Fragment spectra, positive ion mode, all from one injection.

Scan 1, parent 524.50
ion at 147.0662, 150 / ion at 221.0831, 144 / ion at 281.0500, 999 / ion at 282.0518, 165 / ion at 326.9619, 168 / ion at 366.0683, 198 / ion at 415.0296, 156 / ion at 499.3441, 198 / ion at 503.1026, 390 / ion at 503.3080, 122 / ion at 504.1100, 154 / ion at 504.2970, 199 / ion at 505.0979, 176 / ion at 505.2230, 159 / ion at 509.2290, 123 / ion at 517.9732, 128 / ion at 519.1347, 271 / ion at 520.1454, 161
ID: Likely siloxane background ion. This scan alone may not settle the call. RT = 11.5 min

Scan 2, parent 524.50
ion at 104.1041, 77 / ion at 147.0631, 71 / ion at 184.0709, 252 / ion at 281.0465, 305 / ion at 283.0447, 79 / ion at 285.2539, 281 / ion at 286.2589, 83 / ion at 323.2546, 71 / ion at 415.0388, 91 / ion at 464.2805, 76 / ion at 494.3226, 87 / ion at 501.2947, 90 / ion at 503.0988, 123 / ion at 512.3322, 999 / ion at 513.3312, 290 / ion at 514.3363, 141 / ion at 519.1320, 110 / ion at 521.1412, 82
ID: Likely siloxane background ion. This scan alone may not settle the call. RT = 13.2 min

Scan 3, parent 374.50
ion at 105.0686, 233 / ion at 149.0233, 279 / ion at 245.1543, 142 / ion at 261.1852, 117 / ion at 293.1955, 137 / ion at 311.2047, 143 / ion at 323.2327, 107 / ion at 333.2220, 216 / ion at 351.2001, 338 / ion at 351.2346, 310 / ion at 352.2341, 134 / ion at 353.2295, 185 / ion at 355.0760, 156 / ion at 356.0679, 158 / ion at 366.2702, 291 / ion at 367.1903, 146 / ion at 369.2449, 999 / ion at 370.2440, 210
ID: Likely siloxane background ion. This scan alone may not settle the call. RT = 13.9 min

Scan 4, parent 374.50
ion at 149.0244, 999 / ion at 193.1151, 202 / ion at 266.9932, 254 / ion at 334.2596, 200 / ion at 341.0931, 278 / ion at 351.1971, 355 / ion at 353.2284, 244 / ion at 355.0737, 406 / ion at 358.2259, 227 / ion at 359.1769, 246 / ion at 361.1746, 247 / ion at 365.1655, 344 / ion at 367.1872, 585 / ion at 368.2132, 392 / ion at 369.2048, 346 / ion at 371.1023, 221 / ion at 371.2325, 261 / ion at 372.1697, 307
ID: Likely siloxane background ion. This scan alone may not settle the call. RT = 13.1 min

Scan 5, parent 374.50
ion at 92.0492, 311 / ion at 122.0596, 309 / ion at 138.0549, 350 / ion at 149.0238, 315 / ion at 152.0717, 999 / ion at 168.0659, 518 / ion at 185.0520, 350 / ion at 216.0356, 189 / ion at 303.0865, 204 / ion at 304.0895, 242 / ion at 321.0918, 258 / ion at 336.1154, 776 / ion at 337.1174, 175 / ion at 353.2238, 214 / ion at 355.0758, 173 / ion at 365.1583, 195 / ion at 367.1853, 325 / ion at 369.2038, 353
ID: Likely siloxane background ion. This scan alone may not settle the call. RT = 12.3 min

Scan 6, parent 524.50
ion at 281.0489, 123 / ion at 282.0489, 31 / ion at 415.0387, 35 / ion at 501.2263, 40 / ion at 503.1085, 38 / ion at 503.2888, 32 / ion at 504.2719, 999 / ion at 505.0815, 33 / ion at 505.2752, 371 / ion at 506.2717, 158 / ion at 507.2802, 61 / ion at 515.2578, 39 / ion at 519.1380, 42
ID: Likely siloxane background ion. This scan alone may not settle the call. RT = 12.5 min

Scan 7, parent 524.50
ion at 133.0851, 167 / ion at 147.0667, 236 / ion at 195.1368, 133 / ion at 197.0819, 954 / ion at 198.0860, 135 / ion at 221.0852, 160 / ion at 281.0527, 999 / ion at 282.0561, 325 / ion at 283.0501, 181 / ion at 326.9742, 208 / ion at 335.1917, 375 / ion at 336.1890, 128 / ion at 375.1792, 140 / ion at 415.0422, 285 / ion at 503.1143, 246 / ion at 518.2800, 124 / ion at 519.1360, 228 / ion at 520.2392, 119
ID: Likely siloxane background ion. This scan alone may not settle the call. RT = 11.1 min

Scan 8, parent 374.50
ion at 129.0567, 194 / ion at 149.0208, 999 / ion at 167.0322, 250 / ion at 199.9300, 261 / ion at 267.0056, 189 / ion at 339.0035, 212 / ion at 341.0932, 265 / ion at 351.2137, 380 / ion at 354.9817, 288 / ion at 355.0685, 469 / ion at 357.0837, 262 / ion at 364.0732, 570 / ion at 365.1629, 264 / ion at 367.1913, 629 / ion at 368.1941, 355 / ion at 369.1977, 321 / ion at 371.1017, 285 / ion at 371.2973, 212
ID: Likely siloxane background ion. This scan alone may not settle the call. RT = 12.8 min

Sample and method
Species: Homo sapiens
Mass spectrometer: TripleTOF 5600+
Study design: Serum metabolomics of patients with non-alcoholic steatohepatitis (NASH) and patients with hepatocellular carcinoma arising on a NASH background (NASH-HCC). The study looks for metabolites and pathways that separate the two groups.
Sample metadata: method: SWATH positive mode; material: serum; clinical group: NASH without carcinoma
Data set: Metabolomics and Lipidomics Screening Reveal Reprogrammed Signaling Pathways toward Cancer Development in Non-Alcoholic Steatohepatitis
